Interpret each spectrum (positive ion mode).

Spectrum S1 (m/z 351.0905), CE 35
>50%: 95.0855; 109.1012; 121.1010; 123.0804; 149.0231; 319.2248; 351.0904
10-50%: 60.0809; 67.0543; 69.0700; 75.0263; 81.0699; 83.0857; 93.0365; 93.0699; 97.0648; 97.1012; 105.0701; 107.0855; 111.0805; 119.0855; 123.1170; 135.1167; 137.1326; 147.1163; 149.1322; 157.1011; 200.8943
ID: Low-mass fragments fit 157.1011 C12H13+, 149.1322 C11H17+, 149.0231 C8H5O3+, 137.1326 C10H17+, 135.1167 C10H15+, 123.1170 C9H15+, 123.0804 C8H11O+, 121.1010 C9H13+, 119.0855 C9H11+, 111.0805 C7H11O+, 109.1012 C8H13+, 107.0855 C8H11+, 105.0701 C8H9+, 97.1012 C7H13+, 97.0648 C6H9O+, 95.0855 C7H11+, 93.0699 C7H9+, 83.0857 C6H11+, 81.0699 C6H9+, 69.0700 C5H9+, 67.0543 C5H7+, 60.0809 C3H10N+. Often a marker: 149.0231 (phthalate); isomers are possible. The spectrum may be mixed. It comes off at 10.6 min.

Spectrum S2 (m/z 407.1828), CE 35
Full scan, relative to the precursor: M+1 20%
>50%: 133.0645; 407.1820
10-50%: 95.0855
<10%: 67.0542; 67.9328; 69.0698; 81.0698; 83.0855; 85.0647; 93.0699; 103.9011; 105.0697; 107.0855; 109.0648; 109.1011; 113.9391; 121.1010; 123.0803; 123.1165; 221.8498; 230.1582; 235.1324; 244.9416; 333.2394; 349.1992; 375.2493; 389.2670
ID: Formula candidates: C18H32O8P+ (score 0.63, explains 75%); C23H28NaO5+ (score 0.11, explains 75%). Top candidate: [M+H]+ of C18H31O8P. Assuming C18H32O8P+: peaks explained: 235.1324 C14H19O3+, 133.0645 C9H9O+, 123.1165 C9H15+, 123.0803 C8H11O+, 121.1010 C9H13+, 109.1011 C8H13+, 109.0648 C7H9O+, 107.0855 C8H11+, 105.0697 C8H9+, 95.0855 C7H11+, 93.0699 C7H9+, 85.0647 C5H9O+, 83.0855 C6H11+, 81.0698 C6H9+, 69.0698 C5H9+, 67.0542 C5H7+. It comes off at 10.6 min.

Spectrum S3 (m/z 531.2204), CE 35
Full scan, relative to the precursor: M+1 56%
>50%: 355.1875 [C20H28NaO4+]; 531.2197 [precursor]
10-50%: 309.1823 [C19H26NaO2+]
<10%: 199.0207; 485.1003; 485.2143 [C25H34NaO8+ (CH2O2 lost)]
ID: Likely formula C26H36O10 ([M+Na]+, ion C26H36NaO10+). Estimated probability 0.87. It comes off at 10.6 min.

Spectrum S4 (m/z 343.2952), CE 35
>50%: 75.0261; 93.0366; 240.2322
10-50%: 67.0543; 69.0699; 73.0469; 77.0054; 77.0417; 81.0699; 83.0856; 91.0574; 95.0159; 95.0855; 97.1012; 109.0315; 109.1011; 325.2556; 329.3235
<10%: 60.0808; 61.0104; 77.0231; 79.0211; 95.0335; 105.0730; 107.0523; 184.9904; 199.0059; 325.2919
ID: Best ion formula, uncertain: C19H39N2O3+. Some main peaks are unassigned, so the spectrum may be mixed. The spectrum may be mixed. It comes off at 10.6 min.

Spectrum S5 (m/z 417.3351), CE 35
>50%: 81.0699 [C6H9+]; 109.1011 [C8H13+]; 381.3152 [C27H41O+ (2 H2O lost)]; 399.3246; 417.3339 [precursor]
10-50%: 67.0542 [C5H7+]; 69.0699 [C5H9+]; 83.0854 [C6H11+]; 93.0697 [C7H9+]; 95.0857 [C7H11+]; 97.0649 [C6H9O+]; 107.0856 [C8H11+]; 116.9846; 119.0857 [C9H11+]; 121.1011 [C9H13+]; 123.0415; 123.0805 [C8H11O+]; 123.1166 [C9H15+]; 133.1010 [C10H13+]; 135.1163 [C10H15+]; 145.1009 [C11H13+]; 147.1166 [C11H15+]; 159.1165 [C12H15+]; 201.1641 [C15H21+]; 237.0790; 241.1945 [C18H25+]; 258.7572; 385.1952
ID: Likely formula C27H48O5 ([M+H-2H2O]+, ion C27H45O3+). Likely class: Steroids and steroid derivatives. This scan alone may not settle the call. Estimated probability 0.79. It comes off at 10.6 min.
Ranked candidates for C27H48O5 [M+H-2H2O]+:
  CC(CO)CC(O)CC(C)C1CCC2C3C(O)CC4CC(O)CCC4(C)C3CC(O)C12C, p=0.05
  Latimerol, CC(CCCC(CO)CO)C1CCC2C3C(O)CC4CC(O)CCC4(C)C3CC(O)C12C, p=0.04
  5beta-Bufol, CC(CCCC(C)(O)CO)C1CCC2C3C(O)CC4CC(O)CCC4(C)C3CC(O)C12C, p=0.03
  other, p=0.88

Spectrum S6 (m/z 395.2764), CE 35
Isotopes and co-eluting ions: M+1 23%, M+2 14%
>50%: 395.2758 [precursor]
<10%: 69.0698 [C5H9+]; 81.0697 [C6H9+]; 83.0855 [C6H11+]; 93.0698 [C7H9+]; 95.0855 [C7H11+]; 97.1011 [C7H13+]; 107.0852 [C8H11+]; 109.1009 [C8H13+]; 121.1010 [C9H13+]; 123.0801 [C8H11O+]; 123.1165 [C9H15+]; 159.1165 [C12H15+]; 363.2675
ID: Probably MG 18:1;O, C21H40O5, as [M+Na]+. This ion alone may not settle the call. Estimated probability 0.85. It comes off at 10.6 min.

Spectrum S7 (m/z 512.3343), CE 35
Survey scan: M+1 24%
>50%: 184.0732 [C5H15NO4P+]
10-50%: 86.0965 [C5H12N+]; 104.1071 [C5H14NO+]; 512.3344 [precursor]
<10%: 124.9998 [C2H6O4P+]; 494.3236 [C24H49NO7P+ (H2O lost)]
ID: A weak lead: LPC 16:0;O, C24H50NO8P, [M+H]+. Estimated probability 0.98. It comes off at 10.7 min.

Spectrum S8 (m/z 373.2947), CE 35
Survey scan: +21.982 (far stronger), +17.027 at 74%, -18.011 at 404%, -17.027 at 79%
>50%: 69.0702 [C5H9+]; 81.0702 [C6H9+]; 83.0859 [C6H11+]; 95.0859 [C7H11+]; 109.1015 [C8H13+]; 355.2851 [C21H39O4+ (H2O lost)]
10-50%: 67.0545 [C5H7+]; 71.0858 [C5H11+]; 73.0471; 85.1016 [C6H13+]; 91.0546 [C7H7+]; 91.0578; 93.0369; 93.0701 [C7H9+]; 97.1014 [C7H13+]; 105.0700 [C8H9+]; 107.0526; 107.0859 [C8H11+]; 111.1171 [C8H15+]; 119.0858 [C9H11+]; 123.1170 [C9H15+]; 133.1014 [C10H13+]; 147.1172 [C11H15+]; 159.1171 [C12H15+]; 263.2380 [C18H31O+]; 270.2703; 299.2589 [C18H35O3+ (C3H6O2 lost)]; 355.2632
ID: Probably MG 18:1;O, C21H40O5, as [M+H]+. Estimated probability 0.86. It comes off at 10.7 min.

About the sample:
Instrument: Thermo Orbitrap ID-X tribrid
Run details: run type: pooled QC; chromatography: Reversed phase; Thermo Accucore C18 (100 2.1mm, 2.6um); material: Blood (plasma)
Dataset: Metabolomics of COVID patients
Repository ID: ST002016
